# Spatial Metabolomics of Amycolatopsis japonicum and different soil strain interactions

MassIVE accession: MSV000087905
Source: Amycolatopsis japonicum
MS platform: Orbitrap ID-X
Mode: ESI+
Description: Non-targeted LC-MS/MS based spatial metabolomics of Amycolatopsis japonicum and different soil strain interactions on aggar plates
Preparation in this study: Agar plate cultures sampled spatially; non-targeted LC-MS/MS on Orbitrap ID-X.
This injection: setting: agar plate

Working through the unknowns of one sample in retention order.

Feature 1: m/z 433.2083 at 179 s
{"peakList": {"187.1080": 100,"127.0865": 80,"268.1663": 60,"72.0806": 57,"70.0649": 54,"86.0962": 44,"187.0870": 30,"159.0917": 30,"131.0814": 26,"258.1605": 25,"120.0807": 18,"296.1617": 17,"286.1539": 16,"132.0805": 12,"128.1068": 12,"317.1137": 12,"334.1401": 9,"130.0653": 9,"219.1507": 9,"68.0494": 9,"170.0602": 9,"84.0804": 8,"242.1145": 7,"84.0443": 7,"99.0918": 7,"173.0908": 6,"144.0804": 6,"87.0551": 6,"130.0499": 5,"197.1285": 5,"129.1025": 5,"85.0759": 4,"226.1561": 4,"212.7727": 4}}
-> Best ion formula, uncertain: C21H29N4O6+. Estimated probability 0.59.
Ranked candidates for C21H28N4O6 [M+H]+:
CC(C)C(N)C(=O)NC(Cc1c[nH]c2ccccc12)C(=O)NC(CCC(=O)O)C(=O)O (0.06)
CC(C)C(NC(=O)C(N)Cc1c[nH]c2ccccc12)C(=O)NC(CCC(=O)O)C(=O)O (0.04)
CCC(C)C(N)C(=O)NC(Cc1c[nH]c2ccccc12)C(=O)NC(CC(=O)O)C(=O)O (0.03)
none of these (0.87)
Fragment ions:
334.1401: C16H20N3O5+
317.1137: C16H17N2O5+
296.1617: C16H24O5+•
286.1539: C16H20N3O2+
268.1663: C13H22N3O3+
258.1605: C15H20N3O+
197.1285: C10H17N2O2+
187.1080: C8H15N2O3+
187.0870: C11H11N2O+
170.0602: C11H8NO+
159.0917: C10H11N2+
144.0804: C10H10N+
132.0805: C9H10N+
131.0814: C5H11N2O2+
130.0653: C9H8N+
130.0499: C5H8NO3+
129.1025: C6H13N2O+
128.1068: C7H14NO+
127.0865: C6H11N2O+
120.0807: C8H10N+
99.0918: C5H11N2+
87.0551: C3H7N2O+
86.0962: C5H12N+
85.0759: C4H9N2+
84.0804: C5H10N+
84.0443: C4H6NO+
72.0806: C4H10N+
70.0649: C4H8N+
68.0494: C4H6N+

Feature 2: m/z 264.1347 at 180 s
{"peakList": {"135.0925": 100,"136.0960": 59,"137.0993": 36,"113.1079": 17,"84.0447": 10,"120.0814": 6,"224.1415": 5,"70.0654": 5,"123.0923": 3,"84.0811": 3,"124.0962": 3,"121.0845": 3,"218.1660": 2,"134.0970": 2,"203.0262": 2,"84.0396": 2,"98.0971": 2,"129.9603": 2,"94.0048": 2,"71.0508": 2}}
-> Best ion formula, uncertain: C13H18N3O3+. This scan alone may not settle the call. Estimated probability 0.70.
Fragment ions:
136.0960: C5H14NO3+
135.0925: C8H11N2+
120.0814: C8H10N+
113.1079: C6H13N2+
84.0447: C4H6NO+
70.0654: C4H8N+

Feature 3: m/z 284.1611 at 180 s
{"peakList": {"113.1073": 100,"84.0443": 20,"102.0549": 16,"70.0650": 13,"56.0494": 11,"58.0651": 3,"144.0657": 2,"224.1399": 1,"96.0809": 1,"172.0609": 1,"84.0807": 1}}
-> Ranked ion formulas (unconfirmed): C13H22N3O4+ (97% of fragment height). If right, neutral C13H21N3O4, [M+H]+. If C13H22N3O4+: fragment formulas: 113.1073 C6H13N2+, 102.0549 C4H8NO2+, 84.0443 C4H6NO+, 70.0650 C4H8N+, 56.0494 C3H6N+.

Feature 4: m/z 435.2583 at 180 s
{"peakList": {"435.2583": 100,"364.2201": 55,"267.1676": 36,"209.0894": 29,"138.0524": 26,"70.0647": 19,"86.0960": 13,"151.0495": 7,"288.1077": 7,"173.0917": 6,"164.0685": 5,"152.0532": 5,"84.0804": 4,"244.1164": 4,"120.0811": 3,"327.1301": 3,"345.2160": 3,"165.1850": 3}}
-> Best ion formula, uncertain: C20H36N4NaO5+. Estimated probability 0.51.
Fragment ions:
435.2583: C20H36N4NaO5+ (precursor)
364.2201: C17H31N3NaO4+
345.2160: C20H29N2O3+
267.1676: C12H24N2NaO3+
209.0894: C8H14N2NaO3+
173.0917: C7H13N2O3+
164.0685: C7H11NNaO2+
151.0495: C7H7N2O2+
138.0524: C5H9NNaO2+
120.0811: C8H10N+
86.0960: C5H12N+
84.0804: C5H10N+
70.0647: C4H8N+

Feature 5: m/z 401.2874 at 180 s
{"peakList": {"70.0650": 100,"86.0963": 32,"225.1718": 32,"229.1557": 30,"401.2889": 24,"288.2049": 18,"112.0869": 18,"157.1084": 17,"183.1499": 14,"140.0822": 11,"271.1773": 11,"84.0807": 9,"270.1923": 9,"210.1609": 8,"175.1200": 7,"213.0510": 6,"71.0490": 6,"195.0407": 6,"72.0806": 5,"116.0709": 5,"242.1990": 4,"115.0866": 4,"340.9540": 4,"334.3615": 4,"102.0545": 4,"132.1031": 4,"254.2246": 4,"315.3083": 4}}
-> C18H37N6O4+; most likely C18H36N6O4 as [M+H]+. No structure assigned. Likely class: Polypeptides. Estimated probability 0.96.
Ranked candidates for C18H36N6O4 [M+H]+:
Arg-Ile-Ile, CCC(C)C(NC(=O)C(NC(=O)C(N)CCCN=C(N)N)C(C)CC)C(=O)O (0.08)
Arg-Ile-Leu, CCC(C)C(NC(=O)C(N)CCCN=C(N)N)C(=O)NC(CC(C)C)C(=O)O (0.04)
Arg-Leu-Ile, CCC(C)C(NC(=O)C(CC(C)C)NC(=O)C(N)CCCN=C(N)N)C(=O)O (0.04)
none of these (0.84)
Fragment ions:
401.2889: C18H37N6O4+ (precursor)
270.1923: C12H24N5O2+
183.1499: C10H19N2O+
157.1084: C6H13N4O+
140.0822: C6H10N3O+
116.0709: C5H10NO2+
115.0866: C5H11N2O+
112.0869: C5H10N3+
86.0963: C5H12N+
84.0807: C5H10N+
72.0806: C4H10N+
71.0490: C4H7O+
70.0650: C4H8N+

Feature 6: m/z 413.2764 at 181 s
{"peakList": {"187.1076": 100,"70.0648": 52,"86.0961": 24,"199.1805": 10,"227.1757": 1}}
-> Tentatively CCC(C)C(NC(=O)C(N)CC(C)C)C(=O)N1CCCC1C(=O)NC(C)C(=O)O or a related isomer (C20H36N4O5, [M+H]+). Likely class: Polypeptides. Estimated probability 0.52.
Ranked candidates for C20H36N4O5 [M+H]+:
CCC(C)C(NC(=O)C(N)CC(C)C)C(=O)N1CCCC1C(=O)NC(C)C(=O)O (0.18)
CCC(C)C(N)C(=O)NC(C(=O)N1CCCC1C(=O)NC(C)C(=O)O)C(C)CC (in silico) (0.06)
none of these (0.76)
Fragment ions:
199.1805: C11H23N2O+
187.1076: C8H15N2O3+
86.0961: C5H12N+
70.0648: C4H8N+

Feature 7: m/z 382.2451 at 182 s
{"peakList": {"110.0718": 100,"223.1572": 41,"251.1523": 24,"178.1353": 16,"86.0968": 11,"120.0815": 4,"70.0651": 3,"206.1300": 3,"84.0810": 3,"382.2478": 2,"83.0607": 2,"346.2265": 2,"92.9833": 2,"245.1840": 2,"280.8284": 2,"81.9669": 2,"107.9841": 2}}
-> Tentatively CCC(C)C(NC(=O)C(NC(=O)C(N)Cc1cnc[nH]1)C(C)CC)C(=O)O or a related isomer (C18H31N5O4, [M+H]+). Estimated probability 0.52.
Ranked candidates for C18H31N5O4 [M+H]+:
CC(C)CC(NC(=O)C(CC(C)C)NC(=O)C(N)Cc1cnc[nH]1)C(=O)O (0.16)
CCC(C)C(NC(=O)C(CC(C)C)NC(=O)C(N)Cc1cnc[nH]1)C(=O)O (0.08)
CCC(C)C(NC(=O)C(NC(=O)C(N)Cc1cnc[nH]1)C(C)CC)C(=O)O (0.08)
CCC(C)C(NC(=O)C(N)Cc1cnc[nH]1)C(=O)NC(CC(C)C)C(=O)O (0.06)
none of these (0.62)
Fragment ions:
382.2478: C18H32N5O4+ (precursor)
251.1523: C14H21NO3+•
223.1572: C13H21NO2+•
178.1353: C12H18O+•
120.0815: C8H10N+
110.0718: C5H8N3+
86.0968: C5H12N+

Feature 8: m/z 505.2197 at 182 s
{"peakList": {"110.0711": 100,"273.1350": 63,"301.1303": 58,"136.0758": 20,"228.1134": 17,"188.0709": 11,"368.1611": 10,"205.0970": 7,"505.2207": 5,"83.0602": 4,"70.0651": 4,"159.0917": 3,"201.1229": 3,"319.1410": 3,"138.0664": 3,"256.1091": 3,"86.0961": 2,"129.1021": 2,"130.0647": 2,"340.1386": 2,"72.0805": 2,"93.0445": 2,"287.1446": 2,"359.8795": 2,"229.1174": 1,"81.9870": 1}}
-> Tentatively NC(Cc1cnc[nH]1)C(=O)NC(Cc1ccc(O)cc1)C(=O)NC(Cc1c[nH]c2ccccc12)C(=O)O or a related isomer (C26H28N6O5, [M+H]+). Likely class: Polypeptides. Estimated probability 0.67.
Ranked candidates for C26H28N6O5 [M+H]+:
NC(Cc1cnc[nH]1)C(=O)NC(Cc1ccc(O)cc1)C(=O)NC(Cc1c[nH]c2ccccc12)C(=O)O (0.67)
none of these (0.33)
Fragment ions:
505.2207: C26H29N6O5+ (precursor)
368.1611: C20H22N3O4+
273.1350: C14H17N4O2+
228.1134: C13H14N3O+
205.0970: C11H13N2O2+
188.0709: C11H10NO2+
136.0758: C8H10NO+
110.0711: C5H8N3+
83.0602: C4H7N2+

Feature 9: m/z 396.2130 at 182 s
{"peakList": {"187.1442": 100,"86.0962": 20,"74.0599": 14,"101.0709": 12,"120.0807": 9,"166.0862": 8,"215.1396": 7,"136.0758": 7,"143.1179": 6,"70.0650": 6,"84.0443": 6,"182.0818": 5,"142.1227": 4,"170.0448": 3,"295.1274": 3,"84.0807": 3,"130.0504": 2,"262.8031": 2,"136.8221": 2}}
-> C19H30N3O6+; most likely C19H29N3O6 as [M+H]+. No structure assigned. Likely class: Polypeptides. Estimated probability 0.98.
Ranked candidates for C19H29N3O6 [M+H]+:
Thr-Leu-Tyr, CC(C)CC(NC(=O)C(N)C(C)O)C(=O)NC(Cc1ccc(O)cc1)C(=O)O (0.27)
Thr-Ile-Tyr, CCC(C)C(NC(=O)C(N)C(C)O)C(=O)NC(Cc1ccc(O)cc1)C(=O)O (0.11)
none of these (0.62)
Fragment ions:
215.1396: C10H19N2O3+
187.1442: C9H19N2O2+
182.0818: C9H12NO3+
166.0862: C9H12NO2+
143.1179: C7H15N2O+
142.1227: C8H16NO+
136.0758: C8H10NO+
120.0807: C8H10N+
101.0709: C4H9N2O+
86.0962: C5H12N+
84.0443: C4H6NO+
74.0599: C3H8NO+
70.0650: C4H8N+

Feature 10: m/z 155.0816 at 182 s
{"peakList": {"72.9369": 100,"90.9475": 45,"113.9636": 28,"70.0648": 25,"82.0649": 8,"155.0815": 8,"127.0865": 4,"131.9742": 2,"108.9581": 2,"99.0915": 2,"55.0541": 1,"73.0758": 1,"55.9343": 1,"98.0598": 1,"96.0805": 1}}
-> Best ion formula, uncertain: C7H11N2O2+. Some main peaks are unassigned, so the spectrum may be mixed.

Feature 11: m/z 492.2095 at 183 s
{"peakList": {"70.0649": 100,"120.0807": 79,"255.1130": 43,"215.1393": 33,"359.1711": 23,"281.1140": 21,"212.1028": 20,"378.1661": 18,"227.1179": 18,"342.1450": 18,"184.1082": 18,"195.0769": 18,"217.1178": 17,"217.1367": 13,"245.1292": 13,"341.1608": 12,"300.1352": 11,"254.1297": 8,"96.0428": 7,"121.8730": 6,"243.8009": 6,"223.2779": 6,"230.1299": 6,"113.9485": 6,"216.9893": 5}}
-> C22H30N5O8+; most likely C22H29N5O8 as [M+H]+. No structure assigned. Estimated probability 0.81.
Ranked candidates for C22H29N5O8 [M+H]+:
NC(=O)CC(N)C(=O)N1CCCC1C(=O)NC(Cc1ccccc1)C(=O)NC(CC(=O)O)C(=O)O (in silico) (0.11)
NC(=O)CC(NC(=O)C1CCCN1C(=O)C(N)Cc1ccccc1)C(=O)NC(CC(=O)O)C(=O)O (in silico) (0.04)
none of these (0.85)
Fragment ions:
378.1661: C18H24N3O6+
359.1711: C18H23N4O4+
342.1450: C18H20N3O4+
341.1608: C18H21N4O3+
300.1352: C18H20O4+•
255.1130: C15H15N2O2+
245.1292: C14H17N2O2+
227.1179: C14H15N2O+
217.1178: C9H17N2O4+
215.1393: C10H19N2O3+
212.1028: C9H14N3O3+
195.0769: C9H11N2O3+
184.1082: C8H14N3O2+
120.0807: C8H10N+
70.0649: C4H8N+

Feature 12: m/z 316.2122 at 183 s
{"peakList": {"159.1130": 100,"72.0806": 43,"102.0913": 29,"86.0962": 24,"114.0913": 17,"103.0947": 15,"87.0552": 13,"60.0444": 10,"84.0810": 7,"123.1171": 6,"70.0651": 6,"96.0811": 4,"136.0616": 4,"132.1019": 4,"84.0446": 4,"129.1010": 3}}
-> Composition C16H30NO5+; not identified further. This scan alone may not settle the call. Some main peaks are unassigned, so the spectrum may be mixed.

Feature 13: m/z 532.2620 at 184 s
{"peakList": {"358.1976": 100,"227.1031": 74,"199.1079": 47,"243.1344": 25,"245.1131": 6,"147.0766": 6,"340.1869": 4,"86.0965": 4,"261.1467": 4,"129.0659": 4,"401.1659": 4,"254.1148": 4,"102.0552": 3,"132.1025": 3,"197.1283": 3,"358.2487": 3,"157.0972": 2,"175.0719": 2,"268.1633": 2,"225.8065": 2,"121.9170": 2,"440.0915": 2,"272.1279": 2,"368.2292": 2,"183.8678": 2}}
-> Ranked ion formulas (unconfirmed): C22H38N5O10+ (92% of fragment height). Small ions: 147.0766 C5H11N2O3+.

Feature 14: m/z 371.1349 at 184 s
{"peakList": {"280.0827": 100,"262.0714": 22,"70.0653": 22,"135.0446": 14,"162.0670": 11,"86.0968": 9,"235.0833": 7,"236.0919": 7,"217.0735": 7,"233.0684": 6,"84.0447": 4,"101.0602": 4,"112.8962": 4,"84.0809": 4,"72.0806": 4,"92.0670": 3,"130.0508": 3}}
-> Small ions: 86.0968 C5H12N+, 70.0653 C4H8N+. Possible markers: 70.0653 (proline immonium).

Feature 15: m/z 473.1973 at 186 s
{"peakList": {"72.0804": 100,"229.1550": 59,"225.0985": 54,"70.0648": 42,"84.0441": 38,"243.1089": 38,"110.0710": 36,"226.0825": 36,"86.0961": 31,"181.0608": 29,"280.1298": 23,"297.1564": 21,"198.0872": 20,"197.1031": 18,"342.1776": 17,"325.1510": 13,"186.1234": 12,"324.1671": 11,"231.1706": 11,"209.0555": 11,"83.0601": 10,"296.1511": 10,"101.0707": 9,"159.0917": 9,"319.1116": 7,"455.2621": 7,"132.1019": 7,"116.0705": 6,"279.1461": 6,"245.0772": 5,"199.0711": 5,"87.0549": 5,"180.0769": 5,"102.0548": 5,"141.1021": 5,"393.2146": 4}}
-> Small ions: 159.0917 C10H11N2+, 132.1019 C6H14NO2+, 116.0705 C5H10NO2+, 110.0710 C5H8N3+, 101.0707 C4H9N2O+, 87.0549 C3H7N2O+, 86.0961 C5H12N+, 84.0441 C4H6NO+, 83.0601 C4H7N2+, 72.0804 C4H10N+, 70.0648 C4H8N+. Possible markers: 110.0710 (histidine immonium), 86.0961 (leucine or isoleucine immonium), 84.0441 (glutamate or glutamine fragment).
